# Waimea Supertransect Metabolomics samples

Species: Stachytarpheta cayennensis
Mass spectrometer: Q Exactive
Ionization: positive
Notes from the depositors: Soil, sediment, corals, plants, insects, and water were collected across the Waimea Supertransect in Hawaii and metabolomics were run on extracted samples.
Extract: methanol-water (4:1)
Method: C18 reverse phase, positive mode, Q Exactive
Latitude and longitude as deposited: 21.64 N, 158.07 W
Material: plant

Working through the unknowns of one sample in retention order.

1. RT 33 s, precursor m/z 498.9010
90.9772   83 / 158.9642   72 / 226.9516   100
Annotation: Probably not a sample metabolite as such: salt cluster ion, C7H3O10F6Na6+. (p = 0.96)

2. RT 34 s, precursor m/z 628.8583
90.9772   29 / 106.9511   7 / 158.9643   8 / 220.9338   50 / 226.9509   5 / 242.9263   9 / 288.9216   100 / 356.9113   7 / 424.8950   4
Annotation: Reads as inorganic or metal-containing ion. (p = 0.80)

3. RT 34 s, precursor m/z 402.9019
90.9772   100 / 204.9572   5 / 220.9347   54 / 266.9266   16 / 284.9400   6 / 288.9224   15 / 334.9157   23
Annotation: Reads as inorganic or metal-containing ion. (p = 0.80)

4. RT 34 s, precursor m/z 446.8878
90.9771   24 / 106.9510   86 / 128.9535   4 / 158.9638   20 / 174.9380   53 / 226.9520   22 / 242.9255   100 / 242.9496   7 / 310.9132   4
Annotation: Reads as inorganic or metal-containing ion. (p = 0.80)

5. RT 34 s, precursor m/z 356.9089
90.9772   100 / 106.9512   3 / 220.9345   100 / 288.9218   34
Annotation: Reads as inorganic or metal-containing ion. This scan alone may not settle the call. (p = 0.78)

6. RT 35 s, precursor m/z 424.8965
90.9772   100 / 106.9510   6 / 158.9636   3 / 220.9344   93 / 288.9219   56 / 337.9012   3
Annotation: Reads as inorganic or metal-containing ion. This scan alone may not settle the call. (p = 0.78)

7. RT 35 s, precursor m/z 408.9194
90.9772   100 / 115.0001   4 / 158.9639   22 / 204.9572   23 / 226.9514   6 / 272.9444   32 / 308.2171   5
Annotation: Reads as inorganic or metal-containing ion. (p = 0.80)

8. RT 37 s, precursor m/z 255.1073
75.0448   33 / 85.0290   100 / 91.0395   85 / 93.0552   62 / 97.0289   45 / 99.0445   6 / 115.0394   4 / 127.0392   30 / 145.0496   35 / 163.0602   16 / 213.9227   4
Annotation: [M+H]+ of C9H18O8; a weak lead is OCC(O)COC1OC(CO)C(O)C(O)C1O or something close to it. (p = 0.52).
Chance of each structure for C9H18O8 [M+H]+: OCC(O)COC1OC(CO)C(O)C(O)C1O: 52%; 2-(alpha-galactosyl)glycerol, OCC(CO)OC1OC(CO)C(O)C(O)C1O: 23%; OCC(O)COC1(O)COC(C(O)CO)C1O: 3%; none of these: 22%
Fragment ions: m/z 75.0448 C3H7O2+ (C6H12O6 lost); m/z 85.0290 C4H5O2+ (C5H14O6 lost); m/z 91.0395 C3H7O3+ (C6H12O5 lost); m/z 93.0552 C3H9O3+ (C6H10O5 lost); m/z 97.0289 C5H5O2+ (C4H14O6 lost); m/z 99.0445 C5H7O2+ (C4H12O6 lost); m/z 115.0394 C5H7O3+ (C4H12O5 lost); m/z 127.0392 C6H7O3+ (C3H12O5 lost); m/z 145.0496 C6H9O4+ (C3H10O4 lost); m/z 163.0602 C6H11O5+ (C3H8O3 lost)

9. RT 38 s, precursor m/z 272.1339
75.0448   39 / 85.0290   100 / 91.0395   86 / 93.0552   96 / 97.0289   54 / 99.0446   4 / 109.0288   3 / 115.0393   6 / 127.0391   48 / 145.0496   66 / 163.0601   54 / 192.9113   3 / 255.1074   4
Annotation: [M+NH4]+ of C9H18O8; a weak lead is 2-(alpha-galactosyl)glycerol, OCC(CO)OC1OC(CO)C(O)C(O)C1O or something close to it. Likely class: Glycerolipids. (p = 0.60).
Chance of each structure for C9H18O8 [M+NH4]+: 2-(alpha-galactosyl)glycerol, OCC(CO)OC1OC(CO)C(O)C(O)C1O: 60%; OCC(O)COC1OC(CO)C(O)C(O)C1O: 19%; none of these: 21%
Fragment ions: m/z 75.0448 C3H7O2+ (C6H15NO6 lost); m/z 85.0290 C4H5O2+ (C5H17NO6 lost); m/z 91.0395 C3H7O3+ (C6H15NO5 lost); m/z 93.0552 C3H9O3+ (C6H13NO5 lost); m/z 97.0289 C5H5O2+ (C4H17NO6 lost); m/z 99.0446 C5H7O2+ (C4H15NO6 lost); m/z 115.0393 C5H7O3+ (C4H15NO5 lost); m/z 127.0391 C6H7O3+ (C3H15NO5 lost); m/z 145.0496 C6H9O4+ (C3H13NO4 lost); m/z 163.0601 C6H11O5+ (C3H11NO3 lost); m/z 255.1074 C9H19O8+ (NH3 lost)

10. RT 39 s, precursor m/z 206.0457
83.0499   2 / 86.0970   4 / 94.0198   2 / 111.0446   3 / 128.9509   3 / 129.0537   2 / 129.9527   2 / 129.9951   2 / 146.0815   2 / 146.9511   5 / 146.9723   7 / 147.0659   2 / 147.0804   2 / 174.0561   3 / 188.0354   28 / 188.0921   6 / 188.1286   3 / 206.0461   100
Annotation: Best ion formula, uncertain: C5H13NNaO4S+. This scan alone may not settle the call. (p = 0.72).
Fragment ions: m/z 83.0499 C5H7O+ (H6NNaO3S lost); m/z 86.0970 C5H12N+ (HNaO4S lost); m/z 146.9723 C2H4NaO4S+ (C3H9N lost); m/z 188.0354 C5H11NNaO3S+ (H2O lost); m/z 206.0461 C5H13NNaO4S+ (precursor)

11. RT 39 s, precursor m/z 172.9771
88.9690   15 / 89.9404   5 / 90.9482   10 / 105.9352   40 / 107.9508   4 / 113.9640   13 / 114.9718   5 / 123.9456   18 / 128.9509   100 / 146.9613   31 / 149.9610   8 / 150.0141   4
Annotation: Reads as inorganic or metal-containing ion. (p = 0.80)

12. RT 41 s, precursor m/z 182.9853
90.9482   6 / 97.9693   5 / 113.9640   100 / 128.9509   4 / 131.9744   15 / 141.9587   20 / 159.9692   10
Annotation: Reads as inorganic or metal-containing ion. (p = 0.80)

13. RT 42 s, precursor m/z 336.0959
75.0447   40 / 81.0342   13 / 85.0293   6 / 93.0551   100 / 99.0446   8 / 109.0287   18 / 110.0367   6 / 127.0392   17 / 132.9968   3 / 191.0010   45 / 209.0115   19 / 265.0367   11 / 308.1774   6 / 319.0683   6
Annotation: [M+NH4]+ of C9H18O10S; a weak lead is O=S(=O)(O)CC1OC(OCC(O)CO)C(O)C(O)C1O or something close to it. (p = 0.68).
Chance of each structure for C9H18O10S [M+NH4]+: O=S(=O)(O)CC1OC(OCC(O)CO)C(O)C(O)C1O: 68%; O=S(=O)(O)CC1OC(OC(CO)CO)C(O)C(O)C1O: 9%; none of these: 23%
Fragment ions: m/z 75.0447 C3H7O2+; m/z 81.0342 C5H5O+; m/z 85.0293 C4H5O2+; m/z 93.0551 C3H9O3+; m/z 99.0446 C5H7O2+; m/z 109.0287 C6H5O2+; m/z 127.0392 C6H7O3+; m/z 191.0010 C6H7O5S+ (C3H15NO5 lost); m/z 209.0115 C6H9O6S+ (C3H13NO4 lost)

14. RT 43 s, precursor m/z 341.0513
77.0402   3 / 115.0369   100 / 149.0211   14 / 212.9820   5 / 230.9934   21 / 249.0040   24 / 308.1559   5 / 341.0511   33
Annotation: [M+Na]+ of C9H18O10S; probably O=S(=O)(O)CC1OC(OCC(O)CO)C(O)C(O)C1O or a near isomer. (p = 0.70).
Chance of each structure for C9H18O10S [M+Na]+: O=S(=O)(O)CC1OC(OCC(O)CO)C(O)C(O)C1O: 70%; O=S(=O)(O)CC1OC(OC(CO)CO)C(O)C(O)C1O: 13%; none of these: 17%
Fragment ions: m/z 115.0369 C3H8NaO3+; m/z 249.0040 C6H10NaO7S+ (C3H8O3 lost); m/z 341.0511 C9H18NaO10S+ (precursor)

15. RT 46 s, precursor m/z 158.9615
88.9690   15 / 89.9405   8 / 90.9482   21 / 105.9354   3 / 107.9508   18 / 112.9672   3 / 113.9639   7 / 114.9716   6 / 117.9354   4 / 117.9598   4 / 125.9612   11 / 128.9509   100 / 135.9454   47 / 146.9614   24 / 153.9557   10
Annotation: Reads as inorganic or metal-containing ion. (p = 0.80)

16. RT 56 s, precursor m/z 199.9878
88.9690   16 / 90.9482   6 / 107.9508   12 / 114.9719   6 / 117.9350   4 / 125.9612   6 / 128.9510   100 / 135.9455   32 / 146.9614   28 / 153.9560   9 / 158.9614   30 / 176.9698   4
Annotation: Reads as inorganic or metal-containing ion. (p = 0.80)

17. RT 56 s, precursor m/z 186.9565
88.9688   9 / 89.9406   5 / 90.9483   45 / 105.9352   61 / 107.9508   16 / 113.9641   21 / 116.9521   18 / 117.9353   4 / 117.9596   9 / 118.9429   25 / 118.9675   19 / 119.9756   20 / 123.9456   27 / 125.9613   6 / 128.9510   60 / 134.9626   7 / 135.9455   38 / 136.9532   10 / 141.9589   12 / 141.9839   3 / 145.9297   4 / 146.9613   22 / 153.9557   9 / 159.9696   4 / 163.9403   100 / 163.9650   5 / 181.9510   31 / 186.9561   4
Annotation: Reads as inorganic or metal-containing ion. (p = 0.80)

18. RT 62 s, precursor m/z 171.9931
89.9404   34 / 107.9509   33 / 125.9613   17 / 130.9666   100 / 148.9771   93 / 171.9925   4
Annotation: Reads as inorganic or metal-containing ion. (p = 0.80)

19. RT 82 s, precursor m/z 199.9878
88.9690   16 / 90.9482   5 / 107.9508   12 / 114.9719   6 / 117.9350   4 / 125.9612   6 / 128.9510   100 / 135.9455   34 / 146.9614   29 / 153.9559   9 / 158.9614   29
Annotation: Reads as inorganic or metal-containing ion. (p = 0.80)
